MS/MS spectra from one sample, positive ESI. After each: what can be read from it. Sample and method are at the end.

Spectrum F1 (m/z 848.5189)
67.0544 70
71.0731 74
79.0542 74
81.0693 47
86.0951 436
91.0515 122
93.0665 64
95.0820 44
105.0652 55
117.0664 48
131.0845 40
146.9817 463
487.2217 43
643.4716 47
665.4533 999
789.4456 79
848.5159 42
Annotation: Likely formula C48H76NO8P ([M+Na]+, ion C48H76NNaO8P+). Likely class: Glycerophospholipids. Confidence 0.96. Eluted at 1242 s.
Annotated peaks: 848.5159 C48H76NNaO8P+ precursor; 665.4533 C45H61O4+; 487.2217 C27H36O6P+; 146.9817 C2H5NaO4P+; 131.0845 C10H11+; 86.0951 C5H12N+; 81.0693 C6H9+; 79.0542 C6H7+; 67.0544 C5H7+

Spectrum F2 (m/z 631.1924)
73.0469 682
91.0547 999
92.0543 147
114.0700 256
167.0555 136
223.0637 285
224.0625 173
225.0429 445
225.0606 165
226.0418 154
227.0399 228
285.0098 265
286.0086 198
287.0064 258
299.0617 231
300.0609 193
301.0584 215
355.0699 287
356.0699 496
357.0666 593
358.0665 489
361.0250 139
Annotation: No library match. No confident formula. By mass alone: 167.0555 C6H7N4O2+. Eluted at 1238 s.

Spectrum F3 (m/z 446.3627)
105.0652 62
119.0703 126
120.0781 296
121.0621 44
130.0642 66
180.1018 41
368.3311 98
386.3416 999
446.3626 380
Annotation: Ion formula C28H48NO3+; adduct and structure open. Eluted at 1275 s.

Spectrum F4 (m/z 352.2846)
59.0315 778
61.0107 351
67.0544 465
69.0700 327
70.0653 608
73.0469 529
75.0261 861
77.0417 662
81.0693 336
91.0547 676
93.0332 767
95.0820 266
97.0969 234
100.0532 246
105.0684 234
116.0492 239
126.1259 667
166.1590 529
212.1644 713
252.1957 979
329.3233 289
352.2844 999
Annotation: Tentative composition C21H38NO3+. Eluted at 1263 s.

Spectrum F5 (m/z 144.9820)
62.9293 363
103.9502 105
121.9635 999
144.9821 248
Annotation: Reads as inorganic or metal-containing ion. Confidence 0.80. Eluted at 1217 s.

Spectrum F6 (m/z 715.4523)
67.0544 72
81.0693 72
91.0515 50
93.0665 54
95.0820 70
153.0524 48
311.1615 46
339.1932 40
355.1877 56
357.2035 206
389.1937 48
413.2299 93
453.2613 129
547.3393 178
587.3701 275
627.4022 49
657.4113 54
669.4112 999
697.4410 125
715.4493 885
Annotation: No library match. Ranked ion formulas (unconfirmed): C43H64NaO7+ (score 0.20, explains 78%). By mass alone: 81.0693 C6H9+. Eluted at 1258 s.

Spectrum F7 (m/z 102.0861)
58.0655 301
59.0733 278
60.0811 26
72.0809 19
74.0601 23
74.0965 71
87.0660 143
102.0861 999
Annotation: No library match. No confident formula. Eluted at 1264 s.

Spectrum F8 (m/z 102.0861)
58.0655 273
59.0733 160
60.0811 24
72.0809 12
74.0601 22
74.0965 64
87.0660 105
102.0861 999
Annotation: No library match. No confident formula. Eluted at 1221 s.

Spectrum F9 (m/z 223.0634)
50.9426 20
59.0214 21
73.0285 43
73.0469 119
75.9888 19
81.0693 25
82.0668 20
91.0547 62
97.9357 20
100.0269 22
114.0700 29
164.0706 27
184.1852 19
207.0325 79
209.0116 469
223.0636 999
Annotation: Reads as metal adduct ion. Confidence 0.55. Eluted at 1238 s.

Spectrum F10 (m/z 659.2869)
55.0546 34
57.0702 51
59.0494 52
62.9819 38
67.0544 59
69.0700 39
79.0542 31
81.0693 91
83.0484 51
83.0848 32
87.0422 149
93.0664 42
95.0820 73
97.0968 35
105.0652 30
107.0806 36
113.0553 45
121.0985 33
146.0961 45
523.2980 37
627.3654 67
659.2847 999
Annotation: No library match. No confident formula. By mass alone: 146.0961 C10H12N+, 107.0806 C3H11N2O2+, 105.0652 C3H9N2O2+, 83.0848 C6H11+, 83.0484 C5H7O+, 81.0693 C6H9+, 79.0542 C6H7+, 69.0700 C5H9+. Eluted at 1224 s.

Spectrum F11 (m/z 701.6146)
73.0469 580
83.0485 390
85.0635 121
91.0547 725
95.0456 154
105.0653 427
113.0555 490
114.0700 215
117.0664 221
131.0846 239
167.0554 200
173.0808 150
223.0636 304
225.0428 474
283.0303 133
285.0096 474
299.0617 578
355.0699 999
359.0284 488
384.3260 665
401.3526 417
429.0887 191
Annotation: Reads as siloxane background ion. Confidence 0.95. Eluted at 1281 s.

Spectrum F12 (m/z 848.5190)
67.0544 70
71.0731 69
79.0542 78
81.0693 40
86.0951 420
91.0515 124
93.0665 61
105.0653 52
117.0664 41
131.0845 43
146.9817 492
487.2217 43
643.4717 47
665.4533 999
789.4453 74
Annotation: Likely formula C48H76NO8P ([M+Na]+, ion C48H76NNaO8P+). Likely class: Glycerophospholipids. Confidence 0.96. Eluted at 1203 s.
Annotated peaks: 665.4533 C45H61O4+; 487.2217 C27H36O6P+; 146.9817 C2H5NaO4P+; 131.0845 C10H11+; 86.0951 C5H12N+; 81.0693 C6H9+; 79.0542 C6H7+; 67.0544 C5H7+

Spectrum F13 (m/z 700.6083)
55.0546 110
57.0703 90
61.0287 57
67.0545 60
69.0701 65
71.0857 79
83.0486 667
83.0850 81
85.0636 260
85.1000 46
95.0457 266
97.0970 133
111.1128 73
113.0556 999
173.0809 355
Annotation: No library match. No confident formula. By mass alone: 173.0809 C9H9N4+, 83.0850 C6H11+, 83.0486 C5H7O+. Eluted at 1271 s.

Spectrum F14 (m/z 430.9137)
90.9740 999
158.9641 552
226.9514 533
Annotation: Probably not a sample metabolite as such: salt cluster ion, C6H6O12Na7+. Confidence 0.84. Eluted at 1240 s.

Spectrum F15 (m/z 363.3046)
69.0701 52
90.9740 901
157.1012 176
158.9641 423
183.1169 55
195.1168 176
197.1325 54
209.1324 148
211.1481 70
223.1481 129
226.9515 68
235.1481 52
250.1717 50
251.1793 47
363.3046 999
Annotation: Tentative composition C27H39+. A better scan would help confirm this. Eluted at 1251 s.

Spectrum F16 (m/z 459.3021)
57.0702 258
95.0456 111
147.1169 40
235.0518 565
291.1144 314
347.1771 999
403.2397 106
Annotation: Likely formula C28H43O3P ([M+H]+, ion C28H44O3P+). Eluted at 1283 s.

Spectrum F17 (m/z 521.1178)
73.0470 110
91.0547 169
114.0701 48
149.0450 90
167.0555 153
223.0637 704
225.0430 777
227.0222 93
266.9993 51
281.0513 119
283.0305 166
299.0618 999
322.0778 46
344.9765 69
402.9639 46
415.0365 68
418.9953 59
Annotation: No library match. No confident formula. By mass alone: 167.0555 C6H7N4O2+, 149.0450 C6H5N4O+. Eluted at 1270 s.

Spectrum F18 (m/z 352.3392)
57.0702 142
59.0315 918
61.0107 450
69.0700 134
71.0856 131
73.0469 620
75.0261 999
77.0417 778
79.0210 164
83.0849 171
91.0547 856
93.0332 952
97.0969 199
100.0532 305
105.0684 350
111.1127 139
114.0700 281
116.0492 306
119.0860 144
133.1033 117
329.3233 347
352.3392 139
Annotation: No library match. No confident formula. By mass alone: 116.0492 C8H6N+, 93.0332 C6H5O+, 83.0849 C6H11+, 71.0856 C5H11+. Eluted at 1276 s.

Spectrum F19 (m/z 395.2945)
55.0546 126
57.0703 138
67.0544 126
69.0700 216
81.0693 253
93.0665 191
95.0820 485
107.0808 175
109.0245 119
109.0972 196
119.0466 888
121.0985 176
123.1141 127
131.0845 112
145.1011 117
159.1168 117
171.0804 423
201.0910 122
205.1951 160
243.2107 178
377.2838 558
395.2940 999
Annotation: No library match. No confident formula. By mass alone: 131.0845 C10H11+, 107.0808 C3H11N2O2+, 81.0693 C6H9+. Eluted at 1262 s.

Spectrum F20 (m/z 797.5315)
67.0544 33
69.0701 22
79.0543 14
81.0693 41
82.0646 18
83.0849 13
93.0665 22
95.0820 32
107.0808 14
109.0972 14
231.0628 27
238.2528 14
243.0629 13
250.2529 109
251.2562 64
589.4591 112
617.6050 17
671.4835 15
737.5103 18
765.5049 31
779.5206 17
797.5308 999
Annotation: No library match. No confident formula. By mass alone: 107.0808 C3H11N2O2+, 83.0849 C6H11+, 82.0646 C5H8N+, 81.0693 C6H9+, 79.0543 C6H7+. Eluted at 1274 s.

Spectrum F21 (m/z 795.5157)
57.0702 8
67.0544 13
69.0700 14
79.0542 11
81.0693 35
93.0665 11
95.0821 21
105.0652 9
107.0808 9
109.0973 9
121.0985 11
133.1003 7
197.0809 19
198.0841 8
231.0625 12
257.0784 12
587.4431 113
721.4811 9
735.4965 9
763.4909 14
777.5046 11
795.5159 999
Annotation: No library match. No confident formula. By mass alone: 133.1003 C10H13+, 107.0808 C3H11N2O2+, 105.0652 C3H9N2O2+, 81.0693 C6H9+, 79.0542 C6H7+. Eluted at 1288 s.

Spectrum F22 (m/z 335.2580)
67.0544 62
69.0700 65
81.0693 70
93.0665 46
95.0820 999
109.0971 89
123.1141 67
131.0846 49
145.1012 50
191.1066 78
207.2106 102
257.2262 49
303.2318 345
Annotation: Likely formula C21H34O3 ([M+H]+, ion C21H35O3+). Much of the strong signal is not assigned to this ion. Eluted at 1216 s.

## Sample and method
Organism or sample type: Caenorhabditis elegans
MS platform: Q Exactive HF
Preparation in this study: Methanol extraction of lyophilized worm pellets or spent medium; Vanquish UHPLC, Hypersil GOLD C18, water-acetonitrile with 0.1% formic acid; Q Exactive HF, positive mode, MS2 acquisition.
This injection: material: worm body (endo-metabolome); genotype: cest-33 mutant; method: positive ion mode
Data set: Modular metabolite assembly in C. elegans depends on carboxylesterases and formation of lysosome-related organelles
Tags: metabolomics, C. elegans, carboxylesterase, biosynthesis, Lysosome related organelles, Gut granules
